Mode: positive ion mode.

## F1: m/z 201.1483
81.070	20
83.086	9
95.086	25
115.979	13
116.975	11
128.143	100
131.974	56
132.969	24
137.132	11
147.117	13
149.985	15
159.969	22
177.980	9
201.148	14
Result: The ion is C11H21O3+. This scan alone may not settle the call. Much of the strong signal is not assigned to this ion. Retention 3.8 min.

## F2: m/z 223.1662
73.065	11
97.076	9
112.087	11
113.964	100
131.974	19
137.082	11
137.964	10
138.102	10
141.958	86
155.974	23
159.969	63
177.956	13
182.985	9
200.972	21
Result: Ion formula probably C10H19N6+. This ion alone may not settle the call. Much of the strong signal is not assigned to this ion. Retention 7.9 min.

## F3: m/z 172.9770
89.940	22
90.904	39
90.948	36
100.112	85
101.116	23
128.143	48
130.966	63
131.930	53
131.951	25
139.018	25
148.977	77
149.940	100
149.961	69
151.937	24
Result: Likely inorganic or metal-containing ion. Retention 10.0 min.

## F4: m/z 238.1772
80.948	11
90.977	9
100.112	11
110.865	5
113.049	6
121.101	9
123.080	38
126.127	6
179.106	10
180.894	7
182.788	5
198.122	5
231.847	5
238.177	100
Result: The ion is C12H25NNaO2+. This ion alone may not settle the call. Retention 3.6 min.

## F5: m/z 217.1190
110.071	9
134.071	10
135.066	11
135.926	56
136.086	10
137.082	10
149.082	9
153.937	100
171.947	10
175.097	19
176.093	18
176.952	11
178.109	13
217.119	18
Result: Ion formula probably C10H13N6+. This scan alone may not settle the call. Much of the strong signal is not assigned to this ion. Retention 7.5 min.

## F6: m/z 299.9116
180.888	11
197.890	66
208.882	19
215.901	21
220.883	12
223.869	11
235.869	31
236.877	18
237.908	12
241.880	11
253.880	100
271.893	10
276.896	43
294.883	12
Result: Likely inorganic or metal-containing ion. Retention 8.4 min.

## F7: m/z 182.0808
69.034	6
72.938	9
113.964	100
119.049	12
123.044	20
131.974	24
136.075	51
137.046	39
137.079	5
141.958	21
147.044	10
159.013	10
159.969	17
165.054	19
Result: The ion is C9H12NO3+. Much of the strong signal is not assigned to this ion. Retention 0.3 min.

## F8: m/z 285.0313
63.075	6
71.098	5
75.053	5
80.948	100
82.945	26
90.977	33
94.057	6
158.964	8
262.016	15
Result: Likely inorganic or metal-containing ion. Retention 3.5 min.

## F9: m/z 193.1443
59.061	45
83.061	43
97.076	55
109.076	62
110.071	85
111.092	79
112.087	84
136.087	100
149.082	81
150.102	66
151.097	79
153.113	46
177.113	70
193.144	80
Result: Ion formula probably C10H17N4+. This scan alone may not settle the call. Retention 8.1 min.
Annotated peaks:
- m/z 59.061 C2H7N2+
- m/z 83.061 C4H7N2+
- m/z 97.076 C5H9N2+
- m/z 109.076 C6H9N2+
- m/z 110.071 C5H8N3+
- m/z 111.092 C6H11N2+
- m/z 112.087 C5H10N3+
- m/z 136.087 C7H10N3+
- m/z 149.082 C7H9N4+
- m/z 150.102 C8H12N3+
- m/z 151.097 C7H11N4+
- m/z 153.113 C7H13N4+
- m/z 193.144 C10H17N4+ precursor

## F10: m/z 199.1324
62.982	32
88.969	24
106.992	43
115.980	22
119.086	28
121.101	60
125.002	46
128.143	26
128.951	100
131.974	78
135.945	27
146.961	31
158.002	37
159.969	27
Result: Likely formula C11H18O3 ([M+H]+, ion C11H19O3+). Much of the strong signal is not assigned to this ion. Retention 3.3 min.

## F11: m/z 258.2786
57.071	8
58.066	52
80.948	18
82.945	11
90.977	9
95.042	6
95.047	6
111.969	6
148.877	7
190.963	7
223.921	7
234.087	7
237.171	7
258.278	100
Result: Ion formula probably C16H36NO+. Retention 5.2 min.

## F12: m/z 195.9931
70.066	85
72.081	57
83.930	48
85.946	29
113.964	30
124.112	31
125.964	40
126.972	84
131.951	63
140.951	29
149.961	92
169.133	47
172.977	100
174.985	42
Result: Likely inorganic or metal-containing ion. Retention 1.5 min.

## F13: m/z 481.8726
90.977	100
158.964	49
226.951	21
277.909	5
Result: Likely inorganic or metal-containing ion. Retention 8.3 min.

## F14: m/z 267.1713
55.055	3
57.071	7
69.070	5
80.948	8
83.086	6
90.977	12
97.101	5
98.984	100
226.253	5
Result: [M+H]+ of C12H27O4P; best candidate, uncertain: Tributyl phosphate, CCCCOP(=O)(OCCCC)OCCCC. Class: Organic phosphoric acids and derivatives. Retention 5.3 min.
Annotated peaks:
- m/z 57.071 C4H9+
- m/z 69.070 C5H9+
- m/z 83.086 C6H11+
- m/z 97.101 C7H13+
- m/z 98.984 H4O4P+
Structure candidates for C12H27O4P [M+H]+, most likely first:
- Tributyl phosphate, CCCCOP(=O)(OCCCC)OCCCC (0.61)
- Triisobutyl phosphate, CC(C)COP(=O)(OCC(C)C)OCC(C)C (0.06)
- other (0.33)

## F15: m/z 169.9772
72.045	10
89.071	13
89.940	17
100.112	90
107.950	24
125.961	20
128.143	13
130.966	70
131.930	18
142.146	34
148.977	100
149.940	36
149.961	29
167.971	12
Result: Probably not a sample metabolite as such: iron adduct ion, FeC4H6N2O2+. Retention 9.9 min.

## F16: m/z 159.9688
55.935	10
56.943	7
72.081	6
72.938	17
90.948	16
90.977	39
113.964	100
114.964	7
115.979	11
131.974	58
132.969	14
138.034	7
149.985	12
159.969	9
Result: Likely inorganic or metal-containing ion. Retention 5.4 min.

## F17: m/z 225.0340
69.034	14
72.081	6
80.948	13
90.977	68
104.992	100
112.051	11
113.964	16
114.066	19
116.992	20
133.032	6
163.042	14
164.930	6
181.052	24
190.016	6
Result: Formula candidates: C7H14O4PS+, score 0.12. Retention 0.3 min.

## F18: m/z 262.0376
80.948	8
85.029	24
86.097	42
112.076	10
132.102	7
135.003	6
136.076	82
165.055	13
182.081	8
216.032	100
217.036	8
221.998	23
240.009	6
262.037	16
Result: [M+H]+ of C9H11NO6S; best candidate, uncertain: tyrosine O-sulfate, NC(Cc1ccc(OS(=O)(=O)O)cc1)C(=O)O. Class: Carboxylic acids and derivatives. Retention 0.4 min.
Annotated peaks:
- m/z 85.029 C4H5O2+
- m/z 112.076 C6H10NO+
- m/z 136.076 C8H10NO+
- m/z 165.055 C9H9O3+
- m/z 182.081 C9H12NO3+
- m/z 216.032 C8H10NO4S+
- m/z 262.037 C9H12NO6S+ precursor
Structure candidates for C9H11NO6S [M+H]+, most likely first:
- tyrosine O-sulfate, NC(Cc1ccc(OS(=O)(=O)O)cc1)C(=O)O (0.63)
- N-sulfotyrosine, O=C(O)C(Cc1ccc(O)cc1)NS(=O)(=O)O (0.08)
- other (0.29)

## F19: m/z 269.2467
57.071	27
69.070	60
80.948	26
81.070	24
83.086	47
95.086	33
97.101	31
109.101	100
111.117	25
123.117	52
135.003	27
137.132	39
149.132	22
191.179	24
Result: Likely formula C17H32O2 ([M+H]+, ion C17H33O2+). Retention 5.6 min.
Annotated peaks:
- m/z 57.071 C4H9+
- m/z 69.070 C5H9+
- m/z 81.070 C6H9+
- m/z 83.086 C6H11+
- m/z 95.086 C7H11+
- m/z 97.101 C7H13+
- m/z 109.101 C8H13+
- m/z 111.117 C8H15+
- m/z 123.117 C9H15+
- m/z 137.132 C10H17+
- m/z 191.179 C14H23+
Structure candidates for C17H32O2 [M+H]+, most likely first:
- CC(O)CC1C(C)(O)CCC2C(C)(C)CCCC21C (0.16)
- other (0.84)

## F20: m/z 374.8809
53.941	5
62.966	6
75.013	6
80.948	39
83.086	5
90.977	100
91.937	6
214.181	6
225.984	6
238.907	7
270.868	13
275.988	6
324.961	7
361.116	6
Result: Likely inorganic or metal-containing ion. Retention 8.3 min.

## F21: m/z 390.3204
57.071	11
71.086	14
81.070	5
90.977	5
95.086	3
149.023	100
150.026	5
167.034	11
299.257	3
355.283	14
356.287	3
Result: The ion is C21H44NO5+. Retention 5.7 min.

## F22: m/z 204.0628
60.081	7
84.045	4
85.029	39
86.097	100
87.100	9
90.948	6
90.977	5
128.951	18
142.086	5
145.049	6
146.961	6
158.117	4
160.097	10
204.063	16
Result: Ion formula probably C9H11NNaO3+. This ion alone may not settle the call. Much of the strong signal is not assigned to this ion. Retention 0.4 min.

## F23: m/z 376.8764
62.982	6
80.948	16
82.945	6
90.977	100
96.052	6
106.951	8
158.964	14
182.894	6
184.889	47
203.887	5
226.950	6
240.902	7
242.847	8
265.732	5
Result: Likely inorganic or metal-containing ion. Retention 6.8 min.

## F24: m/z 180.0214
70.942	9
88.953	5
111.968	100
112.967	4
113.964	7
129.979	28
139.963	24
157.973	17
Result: Likely inorganic or metal-containing ion. Retention 8.6 min.

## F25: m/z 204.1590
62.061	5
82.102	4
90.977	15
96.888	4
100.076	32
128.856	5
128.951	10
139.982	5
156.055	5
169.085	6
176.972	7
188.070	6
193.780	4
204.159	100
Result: Ion formula probably C10H22NO3+. Retention 2.3 min.

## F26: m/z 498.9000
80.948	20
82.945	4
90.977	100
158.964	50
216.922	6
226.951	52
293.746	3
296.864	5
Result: Probably not a sample metabolite as such: salt cluster ion, C7H3O10F6Na6+. Retention 6.7 min.

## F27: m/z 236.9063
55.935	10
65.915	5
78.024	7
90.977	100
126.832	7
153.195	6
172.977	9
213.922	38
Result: Likely inorganic or metal-containing ion. Retention 9.1 min.

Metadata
Organism or sample type: Homo sapiens
Instrument: Q Exactive
Material: blood plasma
Study: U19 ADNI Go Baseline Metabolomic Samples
